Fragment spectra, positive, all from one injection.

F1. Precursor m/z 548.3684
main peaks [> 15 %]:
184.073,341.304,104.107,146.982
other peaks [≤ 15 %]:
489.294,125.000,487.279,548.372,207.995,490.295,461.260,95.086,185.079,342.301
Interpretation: A weak lead: LPC 20:2, C28H54NO7P, [M+H]+. Confidence 0.63. RT 4.1 min.
Fragment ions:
548.372: C28H55NO7P+ (precursor)
489.294: C25H46O7P+ (loss of C3H9N)
341.304: C21H41O3+
184.073: C5H15NO4P+
125.000: C2H6O4P+
104.107: C5H14NO+
95.086: C7H11+

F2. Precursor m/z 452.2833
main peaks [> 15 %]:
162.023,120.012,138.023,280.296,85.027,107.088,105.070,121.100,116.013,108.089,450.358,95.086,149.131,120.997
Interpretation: Best ion formula, uncertain: C25H42NO4S+. This scan alone may not settle the call. RT 4.1 min.

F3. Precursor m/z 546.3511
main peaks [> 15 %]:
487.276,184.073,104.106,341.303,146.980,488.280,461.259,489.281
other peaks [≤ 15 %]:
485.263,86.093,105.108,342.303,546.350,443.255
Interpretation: A weak lead: LPC 18:0, C26H54NO7P, [M+Na]+. Confidence 0.70. RT 4.1 min.
Fragment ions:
546.350: C26H54NNaO7P+ (precursor)
487.276: C23H45NaO7P+ (loss of C3H9N)
341.303: C21H41O3+
104.106: C5H14NO+

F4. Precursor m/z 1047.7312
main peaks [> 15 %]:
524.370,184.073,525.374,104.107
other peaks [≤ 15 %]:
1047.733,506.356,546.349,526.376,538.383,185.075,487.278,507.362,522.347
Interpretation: Ion formula C52H109N2O14P2+; adduct and structure open. Much of the strong signal is not assigned to this ion. RT 4.2 min.

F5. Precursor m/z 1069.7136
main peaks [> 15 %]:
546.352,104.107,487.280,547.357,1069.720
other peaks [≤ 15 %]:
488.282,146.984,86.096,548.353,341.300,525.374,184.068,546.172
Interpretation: Ion formula C52H108N2NaO14P2+; adduct and structure open. Much of the strong signal is not assigned to this ion. RT 4.2 min.

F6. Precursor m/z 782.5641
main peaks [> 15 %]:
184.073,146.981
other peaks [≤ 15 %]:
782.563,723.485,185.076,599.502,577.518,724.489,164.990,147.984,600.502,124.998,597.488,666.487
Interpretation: Best ion formula, uncertain: C42H82NNaO8P+. Likely class: Glycerophospholipids. Confidence 0.84. RT 4.2 min.
Fragment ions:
782.563: C42H82NNaO8P+ (precursor)
724.489: C38H72NNaO8P+ (loss of C4H10)
599.502: C39H67O4+
577.518: C37H69O4+
146.981: C2H5NaO4P+

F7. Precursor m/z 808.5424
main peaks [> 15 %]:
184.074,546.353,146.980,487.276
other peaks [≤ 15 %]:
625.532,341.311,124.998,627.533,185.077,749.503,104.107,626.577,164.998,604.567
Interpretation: Fragments with one fitting formula: 104.107 C5H14NO+. No confident formula. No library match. RT 4.2 min.

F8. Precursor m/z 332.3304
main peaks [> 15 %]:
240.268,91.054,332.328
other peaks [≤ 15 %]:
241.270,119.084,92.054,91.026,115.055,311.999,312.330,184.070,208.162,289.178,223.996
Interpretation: Ion formula C23H42N+; adduct and structure open. This scan alone may not settle the call. Confidence 0.97. RT 4.3 min.
Fragment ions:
332.328: C23H42N+ (precursor)
240.268: C16H34N+ (loss of C7H8)
119.084: C9H11+
91.054: C7H7+

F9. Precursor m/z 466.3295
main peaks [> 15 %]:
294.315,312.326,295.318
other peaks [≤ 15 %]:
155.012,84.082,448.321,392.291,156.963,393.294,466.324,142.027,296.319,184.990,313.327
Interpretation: C23H49NO6P+; most likely C23H48NO6P as [M+H]+. No structure assigned. Likely class: Glycerophospholipids. This scan alone may not settle the call. Confidence 0.72. RT 4.3 min.
Fragment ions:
466.324: C23H49NO6P+ (precursor)
392.291: C20H43NO4P+ (loss of C3H6O2)
312.326: C20H42NO+
294.315: C20H40N+

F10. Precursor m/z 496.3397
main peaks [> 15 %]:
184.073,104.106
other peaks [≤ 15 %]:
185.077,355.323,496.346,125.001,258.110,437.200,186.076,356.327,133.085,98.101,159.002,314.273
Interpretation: Ion formula C24H51NO7P+; adduct and structure open. This scan alone may not settle the call. Confidence 0.98. RT 4.5 min.
Fragment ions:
258.110: C8H21NO6P+
184.073: C5H15NO4P+
104.106: C5H14NO+

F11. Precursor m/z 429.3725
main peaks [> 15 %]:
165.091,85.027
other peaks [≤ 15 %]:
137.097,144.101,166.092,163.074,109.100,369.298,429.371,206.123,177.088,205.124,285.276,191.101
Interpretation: Ion formula C29H49O2+; adduct and structure open. This scan alone may not settle the call. Confidence 0.97. RT 4.6 min.
Fragment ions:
429.371: C29H49O2+ (precursor)
165.091: C10H13O2+
163.074: C10H11O2+
109.100: C8H13+

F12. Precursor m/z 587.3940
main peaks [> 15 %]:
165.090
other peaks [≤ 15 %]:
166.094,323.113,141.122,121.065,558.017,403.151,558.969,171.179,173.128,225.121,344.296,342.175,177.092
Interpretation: Best ion formula, uncertain: C35H55O7+. Confidence 0.71. RT 4.7 min.
Fragment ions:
165.090: C10H13O2+
121.065: C8H9O+

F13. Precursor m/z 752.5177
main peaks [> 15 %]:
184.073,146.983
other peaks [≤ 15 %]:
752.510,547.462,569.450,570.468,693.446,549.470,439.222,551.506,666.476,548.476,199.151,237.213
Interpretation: Best ion formula, uncertain: C40H76NNaO8P+. This scan alone may not settle the call. Confidence 0.86. RT 4.8 min.
Fragment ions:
752.510: C40H76NNaO8P+ (precursor)
693.446: C37H67NaO8P+ (loss of C3H9N)
439.222: C21H37NaO6P+
146.983: C4H4O4P+

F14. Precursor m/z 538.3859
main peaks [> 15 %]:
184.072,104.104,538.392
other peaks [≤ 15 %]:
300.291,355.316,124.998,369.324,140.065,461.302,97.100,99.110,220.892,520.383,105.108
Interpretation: A weak lead: LPC 19:0, C27H56NO7P, [M+H]+. Confidence 0.59. RT 4.8 min.
Fragment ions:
461.302: C24H46O6P+ (loss of C3H11NO)
184.072: C5H15NO4P+
97.100: C7H13+

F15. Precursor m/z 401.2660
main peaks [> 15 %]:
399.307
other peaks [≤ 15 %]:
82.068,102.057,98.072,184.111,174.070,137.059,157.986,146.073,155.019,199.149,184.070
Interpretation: Ion formula C23H38NaO4+; adduct and structure open. Another ion of the same compound would help confirm this. Much of the strong signal is not assigned to this ion. RT 5.0 min.

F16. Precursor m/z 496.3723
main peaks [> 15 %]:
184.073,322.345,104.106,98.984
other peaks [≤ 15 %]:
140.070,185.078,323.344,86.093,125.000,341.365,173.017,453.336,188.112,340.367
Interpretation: Fragments with one fitting formula: 140.070 C7H10NO2+. No confident formula. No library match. RT 5.1 min.

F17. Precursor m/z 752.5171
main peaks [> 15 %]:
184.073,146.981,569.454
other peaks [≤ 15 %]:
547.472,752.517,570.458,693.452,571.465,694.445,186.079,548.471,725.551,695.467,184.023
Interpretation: Best ion formula, uncertain: C42H75NO8P+. Confidence 0.50. RT 5.1 min.
Fragment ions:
752.517: C42H75NO8P+ (precursor)
547.472: C35H63O4+
184.073: C5H15NO4P+

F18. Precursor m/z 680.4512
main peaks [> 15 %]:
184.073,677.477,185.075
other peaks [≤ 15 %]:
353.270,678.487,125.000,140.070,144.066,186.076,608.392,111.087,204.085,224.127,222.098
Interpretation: Best ion formula, uncertain: C34H67NO10P+. Likely class: Glycerophospholipids. This scan alone may not settle the call. Confidence 0.88. RT 5.2 min.
Fragment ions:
608.392: C30H59NO9P+ (loss of C4H8O)
353.270: C24H35NO+•
224.127: C12H18NO3+
204.085: C8H14NO5+
184.073: C5H15NO4P+
140.070: C7H10NO2+
125.000: C2H6O4P+

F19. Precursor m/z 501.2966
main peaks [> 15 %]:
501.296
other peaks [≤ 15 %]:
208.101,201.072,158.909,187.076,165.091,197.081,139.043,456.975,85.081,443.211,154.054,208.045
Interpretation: Best ion formula, uncertain: C31H42NaO4+. Another ion of the same compound would help confirm this. RT 5.5 min.

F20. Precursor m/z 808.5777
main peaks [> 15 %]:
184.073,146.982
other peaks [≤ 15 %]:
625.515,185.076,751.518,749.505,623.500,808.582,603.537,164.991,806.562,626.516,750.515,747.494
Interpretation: Best ion formula, uncertain: C44H84NNaO8P+. This scan alone may not settle the call. Confidence 0.63. RT 5.7 min.
Fragment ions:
808.582: C44H84NNaO8P+ (precursor)
749.505: C41H75NaO8P+ (loss of C3H9N)
164.991: C2H7NaO5P+
146.982: C2H5NaO4P+

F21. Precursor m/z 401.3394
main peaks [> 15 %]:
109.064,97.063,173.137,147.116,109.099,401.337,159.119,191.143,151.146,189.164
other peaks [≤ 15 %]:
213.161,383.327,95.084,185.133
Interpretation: Ion formula C27H45O2+; adduct and structure open. This scan alone may not settle the call. RT 5.7 min.

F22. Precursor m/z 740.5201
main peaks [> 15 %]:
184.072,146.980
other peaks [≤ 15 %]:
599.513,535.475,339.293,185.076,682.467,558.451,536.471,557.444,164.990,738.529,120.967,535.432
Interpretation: Best ion formula, uncertain: C41H75NO8P+. Confidence 0.88. RT 5.8 min.
Fragment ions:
599.513: C36H72O4P+
558.451: C35H60NO4+
535.475: C37H61NO+•
535.432: C33H59O5+
184.072: C5H15NO4P+

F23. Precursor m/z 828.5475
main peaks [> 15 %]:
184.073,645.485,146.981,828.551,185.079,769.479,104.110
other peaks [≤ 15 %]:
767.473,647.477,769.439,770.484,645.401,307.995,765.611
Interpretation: Ion formula C46H80NNaO8P+; adduct and structure open. This scan alone may not settle the call. Confidence 0.93. RT 5.9 min.
Fragment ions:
828.551: C46H80NNaO8P+ (precursor)
770.484: C43H72NaO8P+•
146.981: C2H5NaO4P+

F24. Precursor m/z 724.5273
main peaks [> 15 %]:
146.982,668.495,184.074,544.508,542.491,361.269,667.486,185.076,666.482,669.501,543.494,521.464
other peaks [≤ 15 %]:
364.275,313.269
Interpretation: Best ion formula, uncertain: C41H75NO7P+. Another ion of the same compound would help confirm this. RT 6.0 min.

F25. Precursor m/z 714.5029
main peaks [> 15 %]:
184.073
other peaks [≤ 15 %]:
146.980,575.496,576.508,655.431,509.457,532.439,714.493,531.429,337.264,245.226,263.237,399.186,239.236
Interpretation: Best ion formula, uncertain: C37H74NNaO8P+. Likely class: Glycerophospholipids. Confidence 0.59. RT 6.1 min.
Fragment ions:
655.431: C34H65NaO8P+ (loss of C3H9N)
576.508: C33H71NO4P+

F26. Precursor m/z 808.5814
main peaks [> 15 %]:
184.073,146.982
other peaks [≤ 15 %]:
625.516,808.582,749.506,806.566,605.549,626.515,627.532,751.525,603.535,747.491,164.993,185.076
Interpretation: Best ion formula, uncertain: C44H84NNaO8P+. Likely class: Glycerophospholipids. This scan alone may not settle the call. Confidence 0.88. RT 6.2 min.
Fragment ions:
808.582: C44H84NNaO8P+ (precursor)
749.506: C41H75NaO8P+ (loss of C3H9N)
605.549: C39H73O4+
164.993: C2H7NaO5P+
146.982: C2H5NaO4P+

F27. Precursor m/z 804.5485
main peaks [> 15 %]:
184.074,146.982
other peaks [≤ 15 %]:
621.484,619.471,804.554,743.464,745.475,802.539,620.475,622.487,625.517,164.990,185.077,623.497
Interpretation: Probably PC 38:7, C46H78NO8P, as [M+H]+. Confidence 0.89. RT 6.2 min.
Fragment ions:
804.554: C46H79NO8P+ (precursor)
745.475: C43H70O8P+ (loss of C3H9N)
623.497: C34H72O7P+
619.471: C41H63O4+
184.074: C5H15NO4P+

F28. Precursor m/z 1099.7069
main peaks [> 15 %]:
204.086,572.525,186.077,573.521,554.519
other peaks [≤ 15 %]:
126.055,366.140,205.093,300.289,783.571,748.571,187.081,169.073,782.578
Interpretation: Best ion formula, uncertain: C54H103N2O20+. Confidence 0.75. RT 6.3 min.
Fragment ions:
783.571: C43H79N2O10+
782.578: C44H80NO10+
300.289: C18H38NO2+
204.086: C8H14NO5+
126.055: C6H8NO2+

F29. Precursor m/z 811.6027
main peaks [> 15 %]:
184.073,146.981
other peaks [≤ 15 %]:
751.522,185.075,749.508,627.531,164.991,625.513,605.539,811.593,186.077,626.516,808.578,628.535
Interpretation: Probably PC 38:4, C46H84NO8P, as [M+H]+. The selected precursor is its M+1 isotope peak. Confidence 0.71. RT 6.3 min.

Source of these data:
Source: Mus musculus
MS platform: impact
Material: feces
Genotype: ApoE knockout
Project: ApoE-Knockout Mice Hypoxia Antibiotics
